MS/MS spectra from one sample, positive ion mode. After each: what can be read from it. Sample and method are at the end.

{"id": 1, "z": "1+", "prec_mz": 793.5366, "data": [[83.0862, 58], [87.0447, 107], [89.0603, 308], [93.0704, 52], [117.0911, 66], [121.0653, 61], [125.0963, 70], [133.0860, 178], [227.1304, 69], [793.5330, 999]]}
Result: Fragments with one fitting formula: 125.0963 C8H13O+, 89.0603 C4H9O2+, 87.0447 C4H7O2+. Possible markers: 89.0603 (polyethylene glycol unit). Formula: undetermined. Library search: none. RT 314 s.

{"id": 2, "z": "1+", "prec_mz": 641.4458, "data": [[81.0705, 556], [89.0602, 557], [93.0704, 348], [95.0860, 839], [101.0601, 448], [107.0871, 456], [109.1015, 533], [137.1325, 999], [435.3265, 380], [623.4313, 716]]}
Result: Fragments with one fitting formula: 137.1325 C10H17+, 95.0860 C7H11+, 89.0602 C4H9O2+. Possible markers: 89.0602 (polyethylene glycol unit). Formula: undetermined. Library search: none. RT 315 s.

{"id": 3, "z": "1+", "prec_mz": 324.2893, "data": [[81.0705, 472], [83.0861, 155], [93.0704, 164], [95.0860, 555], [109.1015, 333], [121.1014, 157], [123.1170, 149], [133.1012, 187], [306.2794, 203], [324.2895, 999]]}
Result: Mass differences fit H2O to 306.2794. Likely formula C20H37NO2 ([M+H]+, ion C20H38NO2+). RT 302 s.

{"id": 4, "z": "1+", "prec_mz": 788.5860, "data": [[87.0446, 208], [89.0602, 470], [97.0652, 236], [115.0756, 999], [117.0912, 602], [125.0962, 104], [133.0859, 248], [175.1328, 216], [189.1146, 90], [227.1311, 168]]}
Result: Fragments with one fitting formula: 117.0912 C6H13O2+, 115.0756 C6H11O2+, 89.0602 C4H9O2+. Possible markers: 89.0602 (polyethylene glycol unit). Formula: undetermined. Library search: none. RT 313 s.

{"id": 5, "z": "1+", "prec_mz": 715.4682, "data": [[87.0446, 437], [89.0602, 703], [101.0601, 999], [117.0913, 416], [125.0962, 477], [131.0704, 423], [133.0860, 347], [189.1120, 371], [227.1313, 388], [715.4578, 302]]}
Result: Fragments with one fitting formula: 125.0962 C8H13O+, 101.0601 C5H9O2+, 89.0602 C4H9O2+. Possible markers: 89.0602 (polyethylene glycol unit). Formula: undetermined. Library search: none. RT 311 s.

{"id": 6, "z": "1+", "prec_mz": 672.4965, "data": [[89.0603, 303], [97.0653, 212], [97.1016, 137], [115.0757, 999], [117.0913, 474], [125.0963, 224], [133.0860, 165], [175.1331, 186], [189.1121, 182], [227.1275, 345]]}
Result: Fragments with one fitting formula: 117.0913 C6H13O2+, 115.0757 C6H11O2+, 89.0603 C4H9O2+. Possible markers: 89.0603 (polyethylene glycol unit). Formula: undetermined. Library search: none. RT 297 s.

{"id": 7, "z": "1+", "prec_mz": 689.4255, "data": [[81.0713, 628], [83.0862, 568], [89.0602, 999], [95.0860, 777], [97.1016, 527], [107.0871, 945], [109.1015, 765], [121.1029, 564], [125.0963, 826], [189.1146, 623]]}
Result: Fragments with one fitting formula: 125.0963 C8H13O+, 95.0860 C7H11+, 89.0602 C4H9O2+. Possible markers: 89.0602 (polyethylene glycol unit). Formula: undetermined. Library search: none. RT 314 s.

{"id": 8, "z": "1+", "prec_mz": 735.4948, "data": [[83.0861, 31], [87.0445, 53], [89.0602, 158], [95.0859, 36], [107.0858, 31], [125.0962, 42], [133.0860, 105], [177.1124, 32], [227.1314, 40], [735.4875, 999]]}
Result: Fragments with one fitting formula: 125.0962 C8H13O+, 89.0602 C4H9O2+, 87.0445 C4H7O2+. Possible markers: 89.0602 (polyethylene glycol unit). Formula: undetermined. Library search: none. RT 305 s.

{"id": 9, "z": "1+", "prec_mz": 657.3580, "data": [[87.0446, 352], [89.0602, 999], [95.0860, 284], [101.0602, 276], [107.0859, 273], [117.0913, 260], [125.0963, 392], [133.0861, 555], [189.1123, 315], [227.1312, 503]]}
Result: Fragments with one fitting formula: 125.0963 C8H13O+, 89.0602 C4H9O2+, 87.0446 C4H7O2+. Possible markers: 89.0602 (polyethylene glycol unit). Tentative formulas, best first: C32H53N2O12+ 0.10. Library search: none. RT 301 s.

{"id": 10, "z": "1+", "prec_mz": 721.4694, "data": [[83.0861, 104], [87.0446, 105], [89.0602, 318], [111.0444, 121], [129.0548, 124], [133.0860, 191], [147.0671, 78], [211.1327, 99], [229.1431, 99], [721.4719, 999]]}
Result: Fragments with one fitting formula: 129.0548 C6H9O3+, 111.0444 C6H7O2+, 89.0602 C4H9O2+. Possible markers: 89.0602 (polyethylene glycol unit). Formula: undetermined. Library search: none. RT 314 s.

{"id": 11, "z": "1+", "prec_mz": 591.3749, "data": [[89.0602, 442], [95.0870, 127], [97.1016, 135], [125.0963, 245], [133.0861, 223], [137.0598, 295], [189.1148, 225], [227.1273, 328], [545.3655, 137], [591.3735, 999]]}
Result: Fragments with one fitting formula: 125.0963 C8H13O+, 97.1016 C7H13+, 89.0602 C4H9O2+. Possible markers: 89.0602 (polyethylene glycol unit). Formula: undetermined. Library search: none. RT 295 s.

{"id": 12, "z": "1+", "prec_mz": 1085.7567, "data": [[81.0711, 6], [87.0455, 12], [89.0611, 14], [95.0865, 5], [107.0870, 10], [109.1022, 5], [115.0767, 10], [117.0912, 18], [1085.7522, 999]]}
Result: Ion formula probably C54H110NaO19+. Another ion of the same compound would help confirm this. RT 338 s.

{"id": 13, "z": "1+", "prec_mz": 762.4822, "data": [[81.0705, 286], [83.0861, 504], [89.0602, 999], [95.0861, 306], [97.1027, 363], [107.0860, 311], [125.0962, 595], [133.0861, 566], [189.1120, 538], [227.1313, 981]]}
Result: Fragments with one fitting formula: 125.0962 C8H13O+, 89.0602 C4H9O2+, 83.0861 C6H11+. Possible markers: 89.0602 (polyethylene glycol unit). Formula: undetermined. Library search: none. RT 306 s.

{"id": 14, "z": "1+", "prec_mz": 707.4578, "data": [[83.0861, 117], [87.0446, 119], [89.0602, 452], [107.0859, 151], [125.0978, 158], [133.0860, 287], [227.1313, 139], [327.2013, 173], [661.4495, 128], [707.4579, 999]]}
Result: Fragments with one fitting formula: 107.0859 C8H11+, 89.0602 C4H9O2+, 87.0446 C4H7O2+. Possible markers: 89.0602 (polyethylene glycol unit). Tentative formulas, best first: C37H63N4O9+ 0.17. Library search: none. RT 312 s.

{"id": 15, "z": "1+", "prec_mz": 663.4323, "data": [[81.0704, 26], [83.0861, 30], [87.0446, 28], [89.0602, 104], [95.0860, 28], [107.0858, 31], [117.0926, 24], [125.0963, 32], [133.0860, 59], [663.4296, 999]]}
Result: Fragments with one fitting formula: 125.0963 C8H13O+, 107.0858 C8H11+, 89.0602 C4H9O2+. Possible markers: 89.0602 (polyethylene glycol unit). Formula: undetermined. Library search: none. RT 306 s.

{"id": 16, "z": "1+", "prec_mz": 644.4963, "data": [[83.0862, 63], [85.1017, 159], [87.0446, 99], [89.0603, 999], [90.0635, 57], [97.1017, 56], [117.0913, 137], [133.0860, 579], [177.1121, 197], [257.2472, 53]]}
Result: Tentatively CCCCCCCCCCCCOCCOCCOCCOCCOCCOCCOCCOCCOCCOCCO or a related isomer (C32H66O11, [M+NH4]+). RT 331 s.
Structure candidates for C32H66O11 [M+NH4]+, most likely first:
  CCCCCCCCCCCCOCCOCCOCCOCCOCCOCCOCCOCCOCCOCCO: 0.65
  CC(C)CC(C)CC(CC(C)C)OCCOCCOCCOCCOCCOCCOCCOCCOCCOCCO: 0.03
  other: 0.32

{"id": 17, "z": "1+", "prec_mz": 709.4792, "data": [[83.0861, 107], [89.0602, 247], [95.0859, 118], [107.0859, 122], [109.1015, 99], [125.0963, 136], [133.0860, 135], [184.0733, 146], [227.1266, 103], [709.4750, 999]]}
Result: Fragments with one fitting formula: 125.0963 C8H13O+, 107.0859 C8H11+, 89.0602 C4H9O2+. Possible markers: 89.0602 (polyethylene glycol unit). Formula: undetermined. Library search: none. RT 307 s.

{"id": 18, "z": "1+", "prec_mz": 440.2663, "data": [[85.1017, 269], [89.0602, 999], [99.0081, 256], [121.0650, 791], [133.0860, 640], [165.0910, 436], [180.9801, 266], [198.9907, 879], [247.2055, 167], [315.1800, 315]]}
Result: Likely formula C20H38O7S ([M+NH4]+, ion C20H42NO7S+). A better scan would help confirm this. RT 326 s.
Structure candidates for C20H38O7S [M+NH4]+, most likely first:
  Docusate, CCCCC(CC)COC(=O)CC(C(=O)OCC(CC)CCCC)S(=O)(=O)O: 0.05
  4-(5,8-diethyldodecan-6-yloxy)-4-oxo-3-sulfobutanoic acid, CCCCC(CC)CC(OC(=O)C(CC(=O)O)S(=O)(=O)O)C(CC)CCCC: 0.03
  CCCCCC(C)(C)OC(=O)CC(C(=O)OC(C)(C)CCCCC)S(=O)(=O)O: 0.03
  other: 0.89

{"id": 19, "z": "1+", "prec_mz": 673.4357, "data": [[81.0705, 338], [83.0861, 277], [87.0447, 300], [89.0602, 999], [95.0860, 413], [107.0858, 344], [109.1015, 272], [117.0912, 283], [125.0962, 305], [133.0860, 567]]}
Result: Fragments with one fitting formula: 107.0858 C8H11+, 95.0860 C7H11+, 89.0602 C4H9O2+. Possible markers: 89.0602 (polyethylene glycol unit). Formula: undetermined. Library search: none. RT 313 s.

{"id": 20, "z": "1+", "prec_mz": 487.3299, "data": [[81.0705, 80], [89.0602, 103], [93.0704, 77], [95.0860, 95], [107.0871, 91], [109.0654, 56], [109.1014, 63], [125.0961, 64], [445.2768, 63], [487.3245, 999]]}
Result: Fragments with one fitting formula: 95.0860 C7H11+, 89.0602 C4H9O2+, 81.0705 C6H9+. Possible markers: 89.0602 (polyethylene glycol unit). Formula: undetermined. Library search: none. RT 295 s.

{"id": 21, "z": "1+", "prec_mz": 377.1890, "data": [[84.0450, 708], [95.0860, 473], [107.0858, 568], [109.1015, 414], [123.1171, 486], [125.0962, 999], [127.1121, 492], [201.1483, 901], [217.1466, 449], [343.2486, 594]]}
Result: Fragments with one fitting formula: 125.0962 C8H13O+, 107.0858 C8H11+, 84.0450 C4H6NO+. Possible markers: 84.0450 (glutamate or glutamine fragment). Tentative formulas, best first: C20H29N2O3S+ 0.24. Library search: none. RT 299 s.

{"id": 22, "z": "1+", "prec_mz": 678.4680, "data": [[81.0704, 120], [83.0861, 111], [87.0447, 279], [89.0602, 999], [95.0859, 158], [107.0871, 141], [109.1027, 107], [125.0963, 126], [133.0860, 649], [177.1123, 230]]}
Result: Fragments with one fitting formula: 95.0859 C7H11+, 89.0602 C4H9O2+, 87.0447 C4H7O2+. Possible markers: 89.0602 (polyethylene glycol unit). Formula: undetermined. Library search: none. RT 314 s.

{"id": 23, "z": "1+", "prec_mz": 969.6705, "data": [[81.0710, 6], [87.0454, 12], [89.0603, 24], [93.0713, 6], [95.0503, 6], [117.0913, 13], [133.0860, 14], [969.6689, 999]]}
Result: Likely formula C48H98O17 ([M+Na]+, ion C48H98NaO17+). RT 328 s.
Structure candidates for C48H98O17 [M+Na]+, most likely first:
  CCCCCCCCCCCCCCCCOCCOCCOCCOCCOCCOCCOCCOCCOCCOCCOCCOCCOCCOCCOCCOCCO: 0.47
  other: 0.53

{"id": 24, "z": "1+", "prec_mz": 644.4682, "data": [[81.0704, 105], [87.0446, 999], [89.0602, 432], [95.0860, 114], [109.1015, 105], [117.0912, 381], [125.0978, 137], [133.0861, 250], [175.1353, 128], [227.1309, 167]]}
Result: Fragments with one fitting formula: 117.0912 C6H13O2+, 89.0602 C4H9O2+, 87.0446 C4H7O2+. Possible markers: 89.0602 (polyethylene glycol unit). Formula: undetermined. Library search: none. RT 304 s.

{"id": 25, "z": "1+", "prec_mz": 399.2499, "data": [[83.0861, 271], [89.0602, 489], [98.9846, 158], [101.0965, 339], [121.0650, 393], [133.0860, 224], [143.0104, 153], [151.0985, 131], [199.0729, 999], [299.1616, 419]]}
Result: Fragments: 299.1616 C12H28O6P+, 199.0729 C6H16O5P+, 89.0602 C4H9O2+. Tentatively Tri(butoxyethyl)phosphate, CCCCOCCOP(=O)(OCCOCCCC)OCCOCCCC (C18H39O7P, [M+H]+). RT 321 s.
Structure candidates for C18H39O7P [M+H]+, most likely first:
  Tri(butoxyethyl)phosphate, CCCCOCCOP(=O)(OCCOCCCC)OCCOCCCC: 0.61
  tris[1-(2-methylpropoxy)ethyl] phosphate, CC(C)COC(C)OP(=O)(OC(C)OCC(C)C)OC(C)OCC(C)C: 0.05
  tris(3-hydroxyhexyl) phosphate, CCCC(O)CCOP(=O)(OCCC(O)CCC)OCCC(O)CCC: 0.03
  other: 0.31

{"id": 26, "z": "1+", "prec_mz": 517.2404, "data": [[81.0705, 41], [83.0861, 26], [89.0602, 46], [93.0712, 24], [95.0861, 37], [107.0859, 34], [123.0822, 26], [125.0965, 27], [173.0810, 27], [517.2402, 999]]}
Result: Fragments with one fitting formula: 95.0861 C7H11+, 89.0602 C4H9O2+, 81.0705 C6H9+. Possible markers: 89.0602 (polyethylene glycol unit). Formula: undetermined. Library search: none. RT 300 s.

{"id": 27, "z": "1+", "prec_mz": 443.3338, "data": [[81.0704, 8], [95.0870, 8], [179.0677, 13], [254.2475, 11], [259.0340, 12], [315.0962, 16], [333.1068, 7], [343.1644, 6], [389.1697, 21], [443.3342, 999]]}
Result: The ion is C23H48NaO6+. Another ion of the same compound would help confirm this. RT 334 s.

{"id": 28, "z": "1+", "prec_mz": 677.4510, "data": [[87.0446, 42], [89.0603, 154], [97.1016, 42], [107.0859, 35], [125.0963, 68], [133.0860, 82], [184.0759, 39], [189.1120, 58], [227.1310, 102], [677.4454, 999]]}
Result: Fragments with one fitting formula: 125.0963 C8H13O+, 97.1016 C7H13+, 89.0603 C4H9O2+. Possible markers: 89.0603 (polyethylene glycol unit). Formula: undetermined. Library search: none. RT 296 s.

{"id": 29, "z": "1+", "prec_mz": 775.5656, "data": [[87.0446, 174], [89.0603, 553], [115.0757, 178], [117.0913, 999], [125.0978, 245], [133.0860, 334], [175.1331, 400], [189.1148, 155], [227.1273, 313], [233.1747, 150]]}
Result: Fragments with one fitting formula: 117.0913 C6H13O2+, 115.0757 C6H11O2+, 89.0603 C4H9O2+. Possible markers: 89.0603 (polyethylene glycol unit). Formula: undetermined. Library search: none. RT 300 s.

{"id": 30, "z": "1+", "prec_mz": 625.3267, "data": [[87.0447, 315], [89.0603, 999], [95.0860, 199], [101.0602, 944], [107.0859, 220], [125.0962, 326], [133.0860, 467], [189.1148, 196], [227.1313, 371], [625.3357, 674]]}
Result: Fragments with one fitting formula: 125.0962 C8H13O+, 101.0602 C5H9O2+, 89.0603 C4H9O2+. Possible markers: 89.0603 (polyethylene glycol unit). Formula: undetermined. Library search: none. RT 297 s.

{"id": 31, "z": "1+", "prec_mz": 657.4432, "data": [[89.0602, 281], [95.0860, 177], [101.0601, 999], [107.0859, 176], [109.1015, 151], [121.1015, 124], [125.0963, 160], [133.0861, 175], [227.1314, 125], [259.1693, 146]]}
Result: Fragments with one fitting formula: 101.0601 C5H9O2+, 95.0860 C7H11+, 89.0602 C4H9O2+. Possible markers: 89.0602 (polyethylene glycol unit). Tentative formulas, best first: C33H61N4O9+ 0.29. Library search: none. RT 310 s.

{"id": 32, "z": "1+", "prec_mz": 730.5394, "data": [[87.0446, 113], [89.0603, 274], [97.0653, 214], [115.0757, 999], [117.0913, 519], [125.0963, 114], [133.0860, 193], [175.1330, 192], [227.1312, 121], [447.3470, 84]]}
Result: Fragments with one fitting formula: 117.0913 C6H13O2+, 115.0757 C6H11O2+, 89.0603 C4H9O2+. Possible markers: 89.0603 (polyethylene glycol unit). Tentative formulas, best first: C40H77NO8P+ 0.32. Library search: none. RT 306 s.

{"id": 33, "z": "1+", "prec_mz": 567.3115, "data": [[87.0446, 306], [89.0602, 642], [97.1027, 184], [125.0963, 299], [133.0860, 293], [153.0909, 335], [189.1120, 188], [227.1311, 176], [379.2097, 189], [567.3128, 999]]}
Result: Fragments with one fitting formula: 125.0963 C8H13O+, 89.0602 C4H9O2+, 87.0446 C4H7O2+. Possible markers: 89.0602 (polyethylene glycol unit). Tentative formulas, best first: C25H47N2O12+ 0.56. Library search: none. RT 295 s.

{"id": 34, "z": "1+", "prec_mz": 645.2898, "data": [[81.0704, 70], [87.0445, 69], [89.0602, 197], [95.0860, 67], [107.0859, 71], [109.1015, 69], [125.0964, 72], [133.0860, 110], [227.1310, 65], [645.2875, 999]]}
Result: Fragments with one fitting formula: 125.0964 C8H13O+, 107.0859 C8H11+, 89.0602 C4H9O2+. Possible markers: 89.0602 (polyethylene glycol unit). Formula: undetermined. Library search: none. RT 311 s.

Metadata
Source given for the study: environmental samples
MS platform: Q Exactive
Preparation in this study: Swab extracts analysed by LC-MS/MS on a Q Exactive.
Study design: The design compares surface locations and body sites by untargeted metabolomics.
Sample: material: car surface swab; area: driver
Study: MS Human habitat Group 3
